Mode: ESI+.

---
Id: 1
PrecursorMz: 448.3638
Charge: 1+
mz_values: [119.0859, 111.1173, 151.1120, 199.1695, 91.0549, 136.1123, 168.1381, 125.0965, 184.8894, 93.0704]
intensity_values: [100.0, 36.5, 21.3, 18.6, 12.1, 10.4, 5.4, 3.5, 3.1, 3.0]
Tentative formulas, best first: C24H50NO6+ 0.83. If right, neutral C24H46O6, [M+NH4]+. Assuming C24H50NO6+: assigned ions: 199.1695 C12H23O2+, 168.1381 C10H18NO+, 151.1120 C10H15O+, 119.0859 C9H11+, 111.1173 C8H15+, 91.0549 C7H7+. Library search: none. It comes off at 9.0 min.

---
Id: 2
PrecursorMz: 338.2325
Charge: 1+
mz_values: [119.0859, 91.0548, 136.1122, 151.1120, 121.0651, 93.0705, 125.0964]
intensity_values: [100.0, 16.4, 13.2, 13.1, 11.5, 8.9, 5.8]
annotation: ["C9H11+", "C7H7+", "C9H14N+", "C10H15O+", "C8H9O+", "C7H9+", "C8H13O+"]
Ion formula probably C19H32NO4+. It comes off at 6.5 min.

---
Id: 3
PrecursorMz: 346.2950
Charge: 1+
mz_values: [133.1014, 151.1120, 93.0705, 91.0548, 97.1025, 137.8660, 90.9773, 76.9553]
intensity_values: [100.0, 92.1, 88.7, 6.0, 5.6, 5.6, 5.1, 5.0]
annotation: ["C10H13+", "C10H15O+", "C7H9+", "C7H7+", "C7H13+", null, null, null]
Ion formula probably C19H40NO4+. This ion alone may not settle the call. It comes off at 5.9 min.

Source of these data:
Mass spectrometer: Q Exactive
Method: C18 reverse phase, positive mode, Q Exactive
Run type: blank
Project: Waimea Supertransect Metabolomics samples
